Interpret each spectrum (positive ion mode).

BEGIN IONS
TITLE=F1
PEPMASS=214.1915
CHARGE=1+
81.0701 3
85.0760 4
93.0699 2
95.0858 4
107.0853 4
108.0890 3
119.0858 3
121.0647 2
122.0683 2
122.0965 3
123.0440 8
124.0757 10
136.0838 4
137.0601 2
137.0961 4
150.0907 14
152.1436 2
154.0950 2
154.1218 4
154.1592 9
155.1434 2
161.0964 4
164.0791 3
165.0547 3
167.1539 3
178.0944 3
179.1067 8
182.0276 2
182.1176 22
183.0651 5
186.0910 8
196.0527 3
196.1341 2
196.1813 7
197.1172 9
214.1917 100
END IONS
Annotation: Ion formula probably C11H24N3O+. This spectrum alone may not be enough to confirm it. Retention time: 325 s.

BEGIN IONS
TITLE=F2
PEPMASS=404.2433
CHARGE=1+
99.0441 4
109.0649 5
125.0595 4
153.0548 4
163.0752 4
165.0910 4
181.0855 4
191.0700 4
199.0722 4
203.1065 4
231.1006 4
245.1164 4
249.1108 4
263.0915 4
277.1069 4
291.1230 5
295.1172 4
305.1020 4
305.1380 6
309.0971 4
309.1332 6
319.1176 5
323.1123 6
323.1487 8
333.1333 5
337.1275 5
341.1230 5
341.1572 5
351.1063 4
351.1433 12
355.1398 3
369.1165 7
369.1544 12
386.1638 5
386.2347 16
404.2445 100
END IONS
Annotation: Fragments with one fitting formula: 165.0910 C10H13O2+, 153.0548 C8H9O3+, 125.0595 C7H9O2+, 109.0649 C7H9O+, 99.0441 C5H7O2+. Retention time: 294 s.

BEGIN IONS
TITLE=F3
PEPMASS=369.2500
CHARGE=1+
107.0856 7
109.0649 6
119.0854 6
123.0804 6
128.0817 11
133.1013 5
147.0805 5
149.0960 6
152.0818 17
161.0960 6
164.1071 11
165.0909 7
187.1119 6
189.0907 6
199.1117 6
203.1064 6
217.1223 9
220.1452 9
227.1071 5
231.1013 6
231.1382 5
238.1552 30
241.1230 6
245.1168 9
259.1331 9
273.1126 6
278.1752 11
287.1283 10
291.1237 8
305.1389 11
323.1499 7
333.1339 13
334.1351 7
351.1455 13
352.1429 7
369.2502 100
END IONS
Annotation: Composition C18H33N4O4+; not identified further. A better scan would help confirm this. (p = 0.97). Retention time: 307 s.
Peaks:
- 107.0856 C8H11+
- 109.0649 C7H9O+
- 119.0854 C9H11+
- 123.0804 C8H11O+
- 128.0817 C5H10N3O+
- 133.1013 C10H13+
- 147.0805 C10H11O+
- 149.0960 C10H13O+
- 152.0818 C7H10N3O+
- 161.0960 C11H13O+
- 164.1071 C10H14NO+
- 165.0909 C10H13O2+
- 187.1119 C13H15O+
- 189.0907 C12H13O2+
- 199.1117 C14H15O+
- 220.1452 C12H18N3O+
- 231.1382 C15H19O2+
- 238.1552 C12H20N3O2+
- 278.1752 C16H24NO3+
- 369.2502 C18H33N4O4+ (precursor)

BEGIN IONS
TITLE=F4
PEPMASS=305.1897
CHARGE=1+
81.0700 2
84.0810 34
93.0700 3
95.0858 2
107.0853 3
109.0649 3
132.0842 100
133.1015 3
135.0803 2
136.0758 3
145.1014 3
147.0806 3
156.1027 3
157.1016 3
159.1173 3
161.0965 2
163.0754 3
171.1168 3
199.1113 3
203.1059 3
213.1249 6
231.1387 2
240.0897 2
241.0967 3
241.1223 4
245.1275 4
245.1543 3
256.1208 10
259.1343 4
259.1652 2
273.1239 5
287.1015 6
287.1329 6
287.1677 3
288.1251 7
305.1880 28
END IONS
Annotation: Fragments with one fitting formula: 84.0810 C5H10N+. Often a marker: 84.0810 (lysine or pipecolate immonium); isomers are possible. Candidate ion formulas, none certain: C14H29N2O3S+, score 0.17. Retention time: 309 s.

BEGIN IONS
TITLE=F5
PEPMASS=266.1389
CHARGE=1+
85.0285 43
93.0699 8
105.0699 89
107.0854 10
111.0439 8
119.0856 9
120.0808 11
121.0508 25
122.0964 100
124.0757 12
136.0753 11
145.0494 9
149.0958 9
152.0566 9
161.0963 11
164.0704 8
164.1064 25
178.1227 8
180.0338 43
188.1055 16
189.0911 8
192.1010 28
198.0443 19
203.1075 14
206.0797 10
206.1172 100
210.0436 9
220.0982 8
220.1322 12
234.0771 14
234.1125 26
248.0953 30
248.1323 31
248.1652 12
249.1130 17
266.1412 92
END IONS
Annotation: Losses from the precursor: NH3 to 249.1130, CH4O to 234.1125, CH2O2 to 220.1322, C2H4O2 to 206.1172. Candidate ion formulas, none certain: C14H20NO4+, score 0.82. The first would be C14H19NO4 as [M+H]+. Under C14H20NO4+: peaks explained: 249.1130 C14H17O4+, 234.1125 C13H16NO3+, 220.1322 C13H18NO2+, 206.1172 C12H16NO2+, 203.1075 C13H15O2+, 192.1010 C11H14NO2+, 189.0911 C12H13O2+, 178.1227 C11H16NO+, 164.1064 C10H14NO+, 164.0704 C9H10NO2+, 161.0963 C11H13O+, 149.0958 C10H13O+, 145.0494 C6H9O4+, 136.0753 C8H10NO+, 124.0757 C7H10NO+, 122.0964 C8H12N+, 120.0808 C8H10N+, 119.0856 C9H11+, 111.0439 C6H7O2+, 107.0854 C8H11+, 105.0699 C8H9+, 93.0699 C7H9+, 85.0285 C4H5O2+. Retention time: 334 s.

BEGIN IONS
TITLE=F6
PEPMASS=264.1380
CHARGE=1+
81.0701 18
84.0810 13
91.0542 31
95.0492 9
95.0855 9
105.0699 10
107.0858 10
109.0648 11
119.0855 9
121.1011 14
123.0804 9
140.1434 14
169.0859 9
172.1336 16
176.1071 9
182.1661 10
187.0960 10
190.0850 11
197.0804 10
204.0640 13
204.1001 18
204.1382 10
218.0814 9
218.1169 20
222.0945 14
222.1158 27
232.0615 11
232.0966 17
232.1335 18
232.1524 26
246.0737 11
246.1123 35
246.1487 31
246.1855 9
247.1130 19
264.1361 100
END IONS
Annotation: Fragments with one fitting formula: 172.1336 C9H18NO2+, 140.1434 C9H18N+, 119.0855 C9H11+, 107.0858 C8H11+, 105.0699 C8H9+, 95.0855 C7H11+, 91.0542 C7H7+, 84.0810 C5H10N+, 81.0701 C6H9+. Often a marker: 91.0542 (benzyl or tropylium), 84.0810 (lysine or pipecolate immonium); isomers are possible. Retention time: 288 s.

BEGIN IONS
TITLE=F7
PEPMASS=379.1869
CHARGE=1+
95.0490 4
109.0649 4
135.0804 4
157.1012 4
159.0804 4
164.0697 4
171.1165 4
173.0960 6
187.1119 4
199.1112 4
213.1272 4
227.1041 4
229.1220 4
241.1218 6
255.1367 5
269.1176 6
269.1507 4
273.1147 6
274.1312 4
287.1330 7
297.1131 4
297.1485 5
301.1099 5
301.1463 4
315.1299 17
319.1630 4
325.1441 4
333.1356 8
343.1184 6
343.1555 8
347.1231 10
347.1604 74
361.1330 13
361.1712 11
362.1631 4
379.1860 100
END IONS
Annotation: Ion formula probably C19H27N2O6+. Another ion of the same compound would help confirm this. (p = 0.64). Retention time: 275 s.
Peaks:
- 95.0490 C6H7O+
- 109.0649 C7H9O+
- 135.0804 C9H11O+
- 157.1012 C12H13+
- 159.0804 C11H11O+
- 164.0697 C9H10NO2+
- 171.1165 C13H15+
- 173.0960 C12H13O+
- 187.1119 C13H15O+
- 199.1112 C14H15O+
- 213.1272 C15H17O+
- 229.1220 C15H17O2+
- 241.1218 C16H17O2+
- 269.1176 C17H17O3+
- 297.1131 C18H17O4+
- 347.1604 C18H23N2O5+
- 379.1860 C19H27N2O6+ (precursor)

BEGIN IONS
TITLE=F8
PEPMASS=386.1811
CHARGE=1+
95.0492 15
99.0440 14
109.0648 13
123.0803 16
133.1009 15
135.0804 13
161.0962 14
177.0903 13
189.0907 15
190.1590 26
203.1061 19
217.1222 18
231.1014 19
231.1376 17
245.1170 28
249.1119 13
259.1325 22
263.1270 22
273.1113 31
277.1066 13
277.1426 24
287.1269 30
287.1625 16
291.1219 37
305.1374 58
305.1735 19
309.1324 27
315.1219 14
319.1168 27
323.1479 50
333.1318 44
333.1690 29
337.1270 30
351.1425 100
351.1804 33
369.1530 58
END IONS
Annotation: Composition C18H28NO8+; not identified further. (p = 1.00). Retention time: 342 s.
Peaks:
- 95.0492 C6H7O+
- 99.0440 C5H7O2+
- 109.0648 C7H9O+
- 123.0803 C8H11O+
- 133.1009 C10H13+
- 135.0804 C9H11O+
- 161.0962 C11H13O+
- 177.0903 C11H13O2+
- 189.0907 C12H13O2+
- 190.1590 C13H20N+
- 203.1061 C13H15O2+
- 217.1222 C14H17O2+
- 231.1376 C15H19O2+
- 245.1170 C15H17O3+
- 249.1119 C14H17O4+
- 259.1325 C16H19O3+
- 263.1270 C15H19O4+
- 273.1113 C16H17O4+
- 277.1066 C15H17O5+
- 277.1426 C16H21O4+
- 287.1269 C17H19O4+
- 291.1219 C16H19O5+
- 305.1374 C17H21O5+
- 309.1324 C16H21O6+
- 315.1219 C18H19O5+
- 319.1168 C17H19O6+
- 323.1479 C17H23O6+

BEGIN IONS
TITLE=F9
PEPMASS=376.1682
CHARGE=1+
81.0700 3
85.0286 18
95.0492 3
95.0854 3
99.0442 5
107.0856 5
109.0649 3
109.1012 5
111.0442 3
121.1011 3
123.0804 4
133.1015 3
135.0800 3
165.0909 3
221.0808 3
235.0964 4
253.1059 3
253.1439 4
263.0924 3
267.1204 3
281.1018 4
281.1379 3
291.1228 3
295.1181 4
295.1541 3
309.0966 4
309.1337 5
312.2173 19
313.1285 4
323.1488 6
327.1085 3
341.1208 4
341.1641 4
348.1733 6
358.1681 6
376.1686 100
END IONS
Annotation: Losses from the precursor: CO to 348.1733. Fragments with one fitting formula: 165.0909 C10H13O2+, 135.0800 C9H11O+, 133.1015 C10H13+, 123.0804 C8H11O+, 121.1011 C9H13+, 111.0442 C6H7O2+, 109.1012 C8H13+, 109.0649 C7H9O+, 107.0856 C8H11+, 99.0442 C5H7O2+, 95.0854 C7H11+, 95.0492 C6H7O+, 85.0286 C4H5O2+, 81.0700 C6H9+. Retention time: 327 s.

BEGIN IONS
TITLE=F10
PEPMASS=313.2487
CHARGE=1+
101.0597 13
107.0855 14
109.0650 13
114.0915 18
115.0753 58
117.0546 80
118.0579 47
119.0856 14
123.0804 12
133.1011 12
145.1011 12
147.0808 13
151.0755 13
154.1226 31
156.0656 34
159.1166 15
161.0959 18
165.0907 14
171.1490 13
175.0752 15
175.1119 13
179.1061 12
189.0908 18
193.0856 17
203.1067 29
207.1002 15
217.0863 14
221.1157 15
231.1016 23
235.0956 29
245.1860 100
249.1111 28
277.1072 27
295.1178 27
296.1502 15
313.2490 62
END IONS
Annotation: Losses from the precursor: C5H8 to 245.1860. Fragments with one fitting formula: 171.1490 C9H19N2O+, 156.0656 C7H10NO3+, 154.1226 C9H16NO+, 133.1011 C10H13+, 123.0804 C8H11O+, 119.0856 C9H11+, 117.0546 C5H9O3+, 115.0753 C6H11O2+, 114.0915 C6H12NO+, 109.0650 C7H9O+, 107.0855 C8H11+, 101.0597 C5H9O2+. Candidate ion formulas, none certain: C17H33N2O3+, score 0.19. Retention time: 268 s.

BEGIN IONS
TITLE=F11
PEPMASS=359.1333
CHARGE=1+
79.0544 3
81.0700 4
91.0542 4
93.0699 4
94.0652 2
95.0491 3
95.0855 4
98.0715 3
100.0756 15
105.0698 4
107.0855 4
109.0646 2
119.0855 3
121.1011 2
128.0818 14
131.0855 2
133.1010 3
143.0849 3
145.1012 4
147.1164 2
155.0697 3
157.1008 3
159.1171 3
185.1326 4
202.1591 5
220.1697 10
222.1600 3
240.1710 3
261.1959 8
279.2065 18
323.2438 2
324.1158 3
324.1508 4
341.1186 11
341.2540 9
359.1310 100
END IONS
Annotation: Fragments with one fitting formula: 159.1171 C12H15+, 157.1008 C12H13+, 147.1164 C11H15+, 145.1012 C11H13+, 133.1010 C10H13+, 131.0855 C10H11+, 128.0818 C5H10N3O+, 121.1011 C9H13+, 119.0855 C9H11+, 109.0646 C7H9O+, 107.0855 C8H11+, 105.0698 C8H9+, 100.0756 C5H10NO+, 98.0715 C4H8N3+, 95.0855 C7H11+, 95.0491 C6H7O+, 94.0652 C6H8N+, 93.0699 C7H9+, 91.0542 C7H7+, 81.0700 C6H9+, 79.0544 C6H7+. Often a marker: 91.0542 (benzyl or tropylium); isomers are possible. Retention time: 270 s.

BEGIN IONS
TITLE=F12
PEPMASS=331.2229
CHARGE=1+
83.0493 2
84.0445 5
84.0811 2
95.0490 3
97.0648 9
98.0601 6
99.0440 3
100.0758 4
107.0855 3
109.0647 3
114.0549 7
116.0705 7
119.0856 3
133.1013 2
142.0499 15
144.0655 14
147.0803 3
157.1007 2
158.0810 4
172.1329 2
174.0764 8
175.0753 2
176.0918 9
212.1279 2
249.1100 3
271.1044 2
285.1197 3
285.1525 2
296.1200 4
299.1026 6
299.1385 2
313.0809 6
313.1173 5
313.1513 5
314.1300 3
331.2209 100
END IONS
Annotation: Ion formula probably C16H31N2O5+. This spectrum alone may not be enough to confirm it. (p = 0.59). Retention time: 265 s.
Peaks:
- 83.0493 C5H7O+
- 84.0445 C4H6NO+
- 84.0811 C5H10N+
- 95.0490 C6H7O+
- 97.0648 C6H9O+
- 98.0601 C5H8NO+
- 99.0440 C5H7O2+
- 100.0758 C5H10NO+
- 107.0855 C8H11+
- 109.0647 C7H9O+
- 114.0549 C5H8NO2+
- 116.0705 C5H10NO2+
- 119.0856 C9H11+
- 133.1013 C10H13+
- 142.0499 C6H8NO3+
- 144.0655 C6H10NO3+
- 147.0803 C10H11O+
- 157.1007 C12H13+
- 158.0810 C7H12NO3+
- 172.1329 C9H18NO2+
- 174.0764 C7H12NO4+
- 175.0753 C11H11O2+
- 176.0918 C7H14NO4+
- 212.1279 C11H18NO3+
- 331.2209 C16H31N2O5+ (precursor)

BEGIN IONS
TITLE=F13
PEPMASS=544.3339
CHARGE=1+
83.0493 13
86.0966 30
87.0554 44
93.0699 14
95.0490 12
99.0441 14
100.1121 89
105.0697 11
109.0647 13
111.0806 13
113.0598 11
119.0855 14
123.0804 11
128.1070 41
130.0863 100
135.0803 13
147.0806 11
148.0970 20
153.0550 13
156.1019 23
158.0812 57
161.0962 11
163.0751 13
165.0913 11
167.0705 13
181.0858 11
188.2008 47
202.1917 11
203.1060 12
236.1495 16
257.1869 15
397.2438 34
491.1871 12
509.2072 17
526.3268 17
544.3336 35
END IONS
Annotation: Candidate ion formulas, none certain: C24H50NO12+, score 0.73; C25H46N5O8+, score 0.19. Under C24H50NO12+: assigned ions: 397.2438 C18H37O9+, 236.1495 C10H22NO5+, 203.1060 C13H15O2+, 188.2008 C11H26NO+, 181.0858 C10H13O3+, 167.0705 C9H11O3+, 165.0913 C10H13O2+, 163.0751 C10H11O2+, 161.0962 C11H13O+, 158.0812 C7H12NO3+, 156.1019 C8H14NO2+, 153.0550 C8H9O3+, 147.0806 C10H11O+, 135.0803 C9H11O+, 123.0804 C8H11O+, 119.0855 C9H11+, 113.0598 C6H9O2+, 111.0806 C7H11O+, 109.0647 C7H9O+, 105.0697 C8H9+, 99.0441 C5H7O2+, 95.0490 C6H7O+, 93.0699 C7H9+, 83.0493 C5H7O+. Retention time: 347 s.

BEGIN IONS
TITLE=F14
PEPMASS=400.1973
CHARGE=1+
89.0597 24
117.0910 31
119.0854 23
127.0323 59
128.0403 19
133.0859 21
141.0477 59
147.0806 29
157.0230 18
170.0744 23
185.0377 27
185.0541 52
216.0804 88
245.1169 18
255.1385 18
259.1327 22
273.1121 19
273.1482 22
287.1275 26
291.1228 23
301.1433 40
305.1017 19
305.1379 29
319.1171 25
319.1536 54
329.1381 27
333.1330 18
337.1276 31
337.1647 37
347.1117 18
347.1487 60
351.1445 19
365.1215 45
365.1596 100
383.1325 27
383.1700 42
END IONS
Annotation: Ion formula probably C19H30NO8+. (p = 0.86). Retention time: 319 s.
Peaks:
- 89.0597 C4H9O2+
- 117.0910 C6H13O2+
- 119.0854 C9H11+
- 133.0859 C6H13O3+
- 147.0806 C10H11O+
- 216.0804 C16H10N+
- 255.1385 C17H19O2+
- 259.1327 C16H19O3+
- 273.1121 C16H17O4+
- 273.1482 C17H21O3+
- 287.1275 C17H19O4+
- 291.1228 C16H19O5+
- 301.1433 C18H21O4+
- 305.1017 C16H17O6+
- 305.1379 C17H21O5+
- 319.1171 C17H19O6+
- 319.1536 C18H23O5+
- 329.1381 C19H21O5+
- 333.1330 C18H21O6+
- 337.1276 C17H21O7+
- 337.1647 C18H25O6+
- 347.1487 C19H23O6+
- 351.1445 C18H23O7+
- 365.1596 C19H25O7+
- 383.1700 C19H27O8+

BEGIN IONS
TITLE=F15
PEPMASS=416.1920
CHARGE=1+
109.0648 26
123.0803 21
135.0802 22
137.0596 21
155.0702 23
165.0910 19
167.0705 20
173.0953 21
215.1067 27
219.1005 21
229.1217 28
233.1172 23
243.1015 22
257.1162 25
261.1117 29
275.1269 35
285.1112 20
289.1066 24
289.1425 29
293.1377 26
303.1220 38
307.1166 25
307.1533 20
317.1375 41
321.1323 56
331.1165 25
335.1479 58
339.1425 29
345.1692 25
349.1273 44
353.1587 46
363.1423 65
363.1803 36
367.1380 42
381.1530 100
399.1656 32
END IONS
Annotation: Ion C19H30NO9+, likely [M+NH4]+ of C19H26O9; structure open. (p = 0.94). Retention time: 338 s.
Peaks:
- 109.0648 C7H9O+
- 123.0803 C8H11O+
- 135.0802 C9H11O+
- 137.0596 C8H9O2+
- 155.0702 C8H11O3+
- 165.0910 C10H13O2+
- 167.0705 C9H11O3+
- 173.0953 C12H13O+
- 215.1067 C14H15O2+
- 233.1172 C14H17O3+
- 257.1162 C16H17O3+
- 275.1269 C16H19O4+
- 285.1112 C17H17O4+
- 289.1066 C16H17O5+
- 289.1425 C17H21O4+
- 293.1377 C16H21O5+
- 303.1220 C17H19O5+
- 307.1166 C16H19O6+
- 307.1533 C17H23O5+
- 317.1375 C18H21O5+
- 321.1323 C17H21O6+
- 335.1479 C18H23O6+
- 349.1273 C18H21O7+
- 353.1587 C18H25O7+
- 367.1380 C18H23O8+
- 399.1656 C19H27O9+

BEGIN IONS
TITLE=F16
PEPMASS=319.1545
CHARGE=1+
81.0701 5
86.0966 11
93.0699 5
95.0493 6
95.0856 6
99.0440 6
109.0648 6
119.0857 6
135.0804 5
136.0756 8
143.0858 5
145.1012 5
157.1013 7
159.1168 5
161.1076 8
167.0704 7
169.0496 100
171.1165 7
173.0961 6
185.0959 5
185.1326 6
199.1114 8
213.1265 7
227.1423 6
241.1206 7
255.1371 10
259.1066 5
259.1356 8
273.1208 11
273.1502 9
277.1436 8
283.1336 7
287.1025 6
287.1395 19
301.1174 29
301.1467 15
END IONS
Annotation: Fragments with one fitting formula: 171.1165 C13H15+, 169.0496 C8H9O4+, 167.0704 C9H11O3+, 161.1076 C10H13N2+, 159.1168 C12H15+, 157.1013 C12H13+, 145.1012 C11H13+, 143.0858 C11H11+, 136.0756 C8H10NO+, 135.0804 C9H11O+, 119.0857 C9H11+, 109.0648 C7H9O+, 99.0440 C5H7O2+, 95.0856 C7H11+, 95.0493 C6H7O+, 93.0699 C7H9+, 86.0966 C5H12N+, 81.0701 C6H9+. Retention time: 320 s.

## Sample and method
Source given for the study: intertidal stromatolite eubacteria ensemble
Mass spectrometer: Q Exactive
Site: S9
Method: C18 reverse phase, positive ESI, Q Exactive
Setting: marine water
Material: pool water (dissolved organic matter)
Project: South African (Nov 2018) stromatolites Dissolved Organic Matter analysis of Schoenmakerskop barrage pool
